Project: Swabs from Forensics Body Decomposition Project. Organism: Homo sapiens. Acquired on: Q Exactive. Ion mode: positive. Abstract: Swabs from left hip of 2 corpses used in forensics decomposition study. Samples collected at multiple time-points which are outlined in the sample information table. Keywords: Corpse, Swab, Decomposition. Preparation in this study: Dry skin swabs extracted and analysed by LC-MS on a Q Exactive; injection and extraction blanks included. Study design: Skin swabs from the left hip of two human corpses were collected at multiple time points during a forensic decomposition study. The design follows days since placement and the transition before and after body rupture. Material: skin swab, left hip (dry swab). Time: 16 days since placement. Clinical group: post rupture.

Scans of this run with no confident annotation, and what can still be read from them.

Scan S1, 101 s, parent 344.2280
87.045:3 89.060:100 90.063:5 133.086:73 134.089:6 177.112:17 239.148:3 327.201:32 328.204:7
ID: Likely heptaethylene glycol, OCCOCCOCCOCCOCCOCCOCCO (C14H30O8, [M+NH4]+). Class: Organooxygen compounds.
Ranked candidates for C14H30O8 [M+NH4]+: 0.82 heptaethylene glycol, OCCOCCOCCOCCOCCOCCOCCO; 0.18 other
Fragment ions: 327.201 C14H31O8+ (loss of NH3); 177.112 C8H17O4+ (loss of C6H17NO4); 89.060 C4H9O2+

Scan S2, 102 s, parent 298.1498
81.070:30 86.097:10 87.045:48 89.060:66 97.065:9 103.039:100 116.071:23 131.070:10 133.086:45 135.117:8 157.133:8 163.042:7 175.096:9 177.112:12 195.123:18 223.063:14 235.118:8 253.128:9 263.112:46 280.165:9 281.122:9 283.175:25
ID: Tentative formulas, best first: C11H24NO8+ (score 0.80, explains 84%). If C11H24NO8+: peaks explained: 281.122 C11H21O8+, 263.112 C11H19O7+, 253.128 C10H21O7+, 235.118 C10H19O6+, 195.123 C8H19O5+, 177.112 C8H17O4+, 175.096 C8H15O4+, 135.117 C10H15+, 131.070 C6H11O3+, 103.039 C4H7O3+, 97.065 C6H9O+, 89.060 C4H9O2+, 87.045 C4H7O2+, 81.070 C6H9+.

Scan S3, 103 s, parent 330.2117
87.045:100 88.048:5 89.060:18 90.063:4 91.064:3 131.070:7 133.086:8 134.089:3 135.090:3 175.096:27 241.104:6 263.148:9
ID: By mass alone: 89.060 C4H9O2+, 87.045 C4H7O2+. Possible markers: 89.060 (polyethylene glycol unit).

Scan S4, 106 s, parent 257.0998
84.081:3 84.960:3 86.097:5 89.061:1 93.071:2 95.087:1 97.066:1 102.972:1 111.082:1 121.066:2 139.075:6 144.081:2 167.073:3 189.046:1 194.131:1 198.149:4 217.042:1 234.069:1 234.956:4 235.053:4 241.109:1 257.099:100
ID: By mass alone: 86.097 C5H12N+, 84.081 C5H10N+. Possible markers: 86.097 (leucine or isoleucine immonium), 84.081 (lysine or pipecolate immonium).

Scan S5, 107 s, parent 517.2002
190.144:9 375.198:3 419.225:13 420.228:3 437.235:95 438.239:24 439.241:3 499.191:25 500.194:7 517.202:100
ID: C18H39NaO13P+; most likely C18H39O13P as [M+Na]+. No structure assigned. Class: Organic phosphoric acids and derivatives.
Ranked candidates for C18H39O13P [M+Na]+: 0.16 O=P(O)(O)OCCOCCOCCOCCOCCOCCOCCOCCOCCO (in silico); 0.84 other
Fragment ions: 517.202 precursor; 499.191 C18H37NaO12P+ (loss of H2O); 437.235 C18H38NaO10+ (loss of HPO3); 419.225 C18H36NaO9+ (loss of H3PO4)

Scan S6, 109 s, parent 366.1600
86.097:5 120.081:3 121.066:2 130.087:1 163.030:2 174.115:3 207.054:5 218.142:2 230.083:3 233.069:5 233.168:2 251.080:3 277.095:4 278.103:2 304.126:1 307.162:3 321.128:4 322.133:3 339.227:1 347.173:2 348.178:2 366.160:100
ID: By mass alone: 130.087 C6H12NO2+, 120.081 C8H10N+, 86.097 C5H12N+. Possible markers: 120.081 (phenylalanine immonium), 86.097 (leucine or isoleucine immonium).

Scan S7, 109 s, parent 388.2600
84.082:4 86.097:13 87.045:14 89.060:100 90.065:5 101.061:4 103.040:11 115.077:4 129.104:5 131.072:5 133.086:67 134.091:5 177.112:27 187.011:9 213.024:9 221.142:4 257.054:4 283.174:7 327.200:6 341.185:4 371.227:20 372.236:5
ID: By mass alone: 89.060 C4H9O2+, 86.097 C5H12N+. Possible markers: 89.060 (polyethylene glycol unit). Tentative formulas, best first: C20H39NO4P+ (score 0.16, explains 42%).

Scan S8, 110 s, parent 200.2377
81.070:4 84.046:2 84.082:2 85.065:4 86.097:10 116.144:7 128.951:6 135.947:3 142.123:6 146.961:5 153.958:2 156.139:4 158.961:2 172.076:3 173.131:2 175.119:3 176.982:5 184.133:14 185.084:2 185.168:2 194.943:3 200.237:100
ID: Best ion formula, uncertain: C13H30N+.

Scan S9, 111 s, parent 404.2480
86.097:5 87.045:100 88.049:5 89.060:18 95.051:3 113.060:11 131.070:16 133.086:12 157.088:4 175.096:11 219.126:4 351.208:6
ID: By mass alone: 89.060 C4H9O2+, 87.045 C4H7O2+, 86.097 C5H12N+. Possible markers: 89.060 (polyethylene glycol unit).

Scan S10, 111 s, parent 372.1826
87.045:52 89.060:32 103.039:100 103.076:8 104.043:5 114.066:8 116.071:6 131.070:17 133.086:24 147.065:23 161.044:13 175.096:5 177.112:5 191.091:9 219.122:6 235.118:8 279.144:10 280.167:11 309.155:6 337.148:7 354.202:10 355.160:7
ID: By mass alone: 116.071 C5H10NO2+, 103.076 C5H11O2+, 103.039 C4H7O3+, 89.060 C4H9O2+, 87.045 C4H7O2+. Possible markers: 89.060 (polyethylene glycol unit). Tentative formulas, best first: C18H30NO5S+ (score 0.25, explains 78%).

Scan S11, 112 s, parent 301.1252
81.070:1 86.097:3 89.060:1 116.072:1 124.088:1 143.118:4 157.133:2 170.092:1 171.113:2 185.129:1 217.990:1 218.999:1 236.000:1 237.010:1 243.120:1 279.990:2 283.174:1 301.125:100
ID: By mass alone: 170.092 C7H12N3O2+, 89.060 C4H9O2+, 86.097 C5H12N+, 81.070 C6H9+. Possible markers: 89.060 (polyethylene glycol unit), 86.097 (leucine or isoleucine immonium).

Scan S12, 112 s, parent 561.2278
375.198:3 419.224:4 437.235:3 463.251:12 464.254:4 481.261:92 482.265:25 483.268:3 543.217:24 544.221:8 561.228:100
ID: C20H43NaO14P+; most likely C20H43O14P as [M+Na]+. No structure assigned.
Ranked candidates for C20H43O14P [M+Na]+: 0.16 O=P(O)(O)OCCOCCOCCOCCOCCOCCOCCOCCOCCOCCO (in silico); 0.84 other
Fragment ions: 561.228 precursor; 543.217 C20H41NaO13P+ (loss of H2O); 481.261 C20H42NaO11+ (loss of HPO3); 463.251 C20H40NaO10+ (loss of H3PO4); 419.224 C18H36NaO9+ (loss of C2H7O5P)

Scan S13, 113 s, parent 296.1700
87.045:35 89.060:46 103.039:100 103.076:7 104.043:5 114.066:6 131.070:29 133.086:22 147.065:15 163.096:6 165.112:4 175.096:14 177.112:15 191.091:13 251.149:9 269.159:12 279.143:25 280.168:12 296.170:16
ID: Tentatively 1,4,7,10,13,16-hexaoxacyclooctadecan-2-one, O=C1COCCOCCOCCOCCOCCO1 (C12H22O7, [M+NH4]+).
Ranked candidates for C12H22O7 [M+NH4]+: 0.65 1,4,7,10,13,16-hexaoxacyclooctadecan-2-one, O=C1COCCOCCOCCOCCOCCO1; 0.35 other
Fragment ions: 296.170 precursor; 279.143 C12H23O7+ (loss of NH3); 269.159 C11H25O7+ (loss of HCN); 251.149 C11H23O6+ (loss of CH3NO); 191.091 C8H15O5+ (loss of C4H11NO2); 177.112 C8H17O4+ (loss of C4H9NO3); 175.096 C8H15O4+ (loss of C4H11NO3); 165.112 C7H17O4+ (loss of C5H9NO3); 163.096 C7H15O4+ (loss of C5H11NO3); 147.065 C6H11O4+ (loss of C6H15NO3); 131.070 C6H11O3+ (loss of C6H15NO4); 103.076 C5H11O2+ (loss of C7H15NO5); 103.039 C4H7O3+ (loss of C8H19NO4); 89.060 C4H9O2+; 87.045 C4H7O2+

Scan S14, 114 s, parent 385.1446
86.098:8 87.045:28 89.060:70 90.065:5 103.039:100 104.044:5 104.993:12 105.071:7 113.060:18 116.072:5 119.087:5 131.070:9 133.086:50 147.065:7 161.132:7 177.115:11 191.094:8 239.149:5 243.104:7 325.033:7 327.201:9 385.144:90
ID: Probably not a sample metabolite as such: magnesium adduct ion, MgC15H25N2O8+.

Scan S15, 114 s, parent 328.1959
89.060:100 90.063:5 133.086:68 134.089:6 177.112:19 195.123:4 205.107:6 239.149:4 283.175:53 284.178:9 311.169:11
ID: Likely O=COCCOCCOCCOCCOCCOCCO (C13H26O8, [M+NH4]+). Class: Carboxylic acids and derivatives.
Ranked candidates for C13H26O8 [M+NH4]+: 0.73 O=COCCOCCOCCOCCOCCOCCO; 0.27 other
Fragment ions: 311.169 C13H27O8+ (loss of NH3); 283.175 C12H27O7+ (loss of CH3NO); 239.149 C10H23O6+ (loss of C3H7NO2); 195.123 C8H19O5+ (loss of C5H11NO3); 177.112 C8H17O4+ (loss of C5H13NO4); 89.060 C4H9O2+

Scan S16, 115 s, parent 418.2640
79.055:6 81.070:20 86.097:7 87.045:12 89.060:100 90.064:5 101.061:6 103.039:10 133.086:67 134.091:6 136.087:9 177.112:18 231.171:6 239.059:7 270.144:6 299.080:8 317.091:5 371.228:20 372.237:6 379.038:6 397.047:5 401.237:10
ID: Best ion formula, uncertain: C17H40NO10+.
Ranked candidates for C17H36O10 [M+NH4]+: 0.10 OCCOCCOCC(COCCO)(COCCO)COCCOCCO; 0.07 COC(O)COCCOCCOCCOCCOCCOCCOCCO; 0.83 other
Fragment ions: 401.237 C17H37O10+ (loss of NH3); 371.228 C16H35O9+ (loss of CH5NO); 177.112 C8H17O4+; 103.039 C4H7O3+; 89.060 C4H9O2+; 87.045 C4H7O2+; 81.070 C6H9+; 79.055 C6H7+

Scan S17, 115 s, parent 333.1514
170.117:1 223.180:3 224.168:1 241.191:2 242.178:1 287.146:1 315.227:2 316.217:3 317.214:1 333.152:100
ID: The ion is C13H26NaO8+. Another ion of the same compound would help confirm this.

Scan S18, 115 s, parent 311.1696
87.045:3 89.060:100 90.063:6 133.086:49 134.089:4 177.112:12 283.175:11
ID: Likely O=COCCOCCOCCOCCOCCOCCO (C13H26O8, [M+H]+).
Ranked candidates for C13H26O8 [M+H]+: 0.70 O=COCCOCCOCCOCCOCCOCCO; 0.30 other
Fragment ions: 283.175 C12H27O7+ (loss of CO); 177.112 C8H17O4+ (loss of C5H10O4); 89.060 C4H9O2+

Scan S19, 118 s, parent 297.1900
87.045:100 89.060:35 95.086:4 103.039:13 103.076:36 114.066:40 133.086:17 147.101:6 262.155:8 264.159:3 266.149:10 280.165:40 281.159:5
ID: C13H29O7+; most likely C13H28O7 as [M+H]+. No structure assigned.
Ranked candidates for C13H28O7 [M+H]+: 0.41 hexaethylene glycol monomethyl ether, COCCOCCOCCOCCOCCOCCO; 0.59 other
Fragment ions: 281.159 C12H25O7+ (loss of CH4); 147.101 C7H15O3+ (loss of C6H14O4); 103.076 C5H11O2+ (loss of C8H18O5); 103.039 C4H7O3+ (loss of C9H22O4); 89.060 C4H9O2+; 87.045 C4H7O2+

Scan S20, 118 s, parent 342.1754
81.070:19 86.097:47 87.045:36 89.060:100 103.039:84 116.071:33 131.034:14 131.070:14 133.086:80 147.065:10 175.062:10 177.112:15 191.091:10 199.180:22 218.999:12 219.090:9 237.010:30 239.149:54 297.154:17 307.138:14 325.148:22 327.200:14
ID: The ion is C13H28NO9+. This scan alone may not settle the call.
Fragment ions: 325.148 C13H25O9+ (loss of NH3); 307.138 C13H23O8+ (loss of H2O + NH3); 297.154 C12H25O8+ (loss of CH3NO); 239.149 C10H23O6+ (loss of C3H5NO3); 191.091 C8H15O5+ (loss of C5H13NO4); 177.112 C8H17O4+ (loss of C5H11NO5); 175.062 C10H9NO2+•; 147.065 C6H11O4+ (loss of C7H17NO5); 131.070 C6H11O3+; 131.034 C5H7O4+; 103.039 C4H7O3+; 89.060 C4H9O2+; 87.045 C4H7O2+; 81.070 C6H9+

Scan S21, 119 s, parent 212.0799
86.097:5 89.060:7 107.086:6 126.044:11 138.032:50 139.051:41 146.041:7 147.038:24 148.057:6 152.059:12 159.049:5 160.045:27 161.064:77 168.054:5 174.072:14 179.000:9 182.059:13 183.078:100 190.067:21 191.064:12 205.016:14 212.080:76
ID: Precursor loses C2H4O2 to 152.059. By mass alone: 107.086 C8H11+, 89.060 C4H9O2+.

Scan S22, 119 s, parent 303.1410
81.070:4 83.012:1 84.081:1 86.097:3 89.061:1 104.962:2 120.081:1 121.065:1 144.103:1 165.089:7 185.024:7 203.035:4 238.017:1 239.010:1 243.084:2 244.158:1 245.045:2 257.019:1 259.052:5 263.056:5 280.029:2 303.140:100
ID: By mass alone: 86.097 C5H12N+, 84.081 C5H10N+, 81.070 C6H9+. Possible markers: 86.097 (leucine or isoleucine immonium), 84.081 (lysine or pipecolate immonium).
